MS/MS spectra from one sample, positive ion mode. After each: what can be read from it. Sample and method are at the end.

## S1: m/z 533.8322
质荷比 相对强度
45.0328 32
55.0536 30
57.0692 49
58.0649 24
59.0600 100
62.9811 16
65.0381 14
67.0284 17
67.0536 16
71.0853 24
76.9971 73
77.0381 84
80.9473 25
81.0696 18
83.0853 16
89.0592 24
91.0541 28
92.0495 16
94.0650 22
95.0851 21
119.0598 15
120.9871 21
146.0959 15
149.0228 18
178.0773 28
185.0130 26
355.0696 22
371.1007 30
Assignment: Fragments with one fitting formula: 94.0650 C6H8N+, 92.0495 C6H6N+, 91.0541 C7H7+, 83.0853 C6H11+, 81.0696 C6H9+, 71.0853 C5H11+, 59.0600 C2H7N2+, 58.0649 C3H8N+. Often a marker: 91.0541 (benzyl or tropylium); isomers are possible. Eluted at 20.5 min.

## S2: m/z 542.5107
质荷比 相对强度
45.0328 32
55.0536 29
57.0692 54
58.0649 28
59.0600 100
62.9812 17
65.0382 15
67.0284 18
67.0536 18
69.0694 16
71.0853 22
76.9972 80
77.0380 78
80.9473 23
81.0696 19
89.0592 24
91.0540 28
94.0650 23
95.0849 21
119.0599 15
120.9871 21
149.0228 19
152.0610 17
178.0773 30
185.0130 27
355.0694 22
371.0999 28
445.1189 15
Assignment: Fragments with one fitting formula: 94.0650 C6H8N+, 91.0540 C7H7+, 81.0696 C6H9+, 71.0853 C5H11+, 65.0382 C5H5+, 59.0600 C2H7N2+, 58.0649 C3H8N+. Often a marker: 91.0540 (benzyl or tropylium); isomers are possible. Eluted at 20.5 min.

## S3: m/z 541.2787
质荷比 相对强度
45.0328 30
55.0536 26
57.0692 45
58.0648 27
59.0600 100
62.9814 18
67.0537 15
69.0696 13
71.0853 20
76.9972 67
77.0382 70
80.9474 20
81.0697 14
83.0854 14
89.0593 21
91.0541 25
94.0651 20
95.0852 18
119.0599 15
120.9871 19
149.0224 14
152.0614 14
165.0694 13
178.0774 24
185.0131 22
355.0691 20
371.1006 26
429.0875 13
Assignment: Fragments with one fitting formula: 95.0852 C7H11+, 94.0651 C6H8N+, 91.0541 C7H7+, 89.0593 C4H9O2+, 83.0854 C6H11+, 81.0697 C6H9+, 77.0382 C6H5+, 71.0853 C5H11+, 69.0696 C5H9+, 59.0600 C2H7N2+, 58.0648 C3H8N+. Often a marker: 91.0541 (benzyl or tropylium), 89.0593 (polyethylene glycol unit); isomers are possible. Eluted at 20.5 min.

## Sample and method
Source given for the study: Water
Method: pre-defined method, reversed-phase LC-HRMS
Material: drinking water passive sampler extract
Accession: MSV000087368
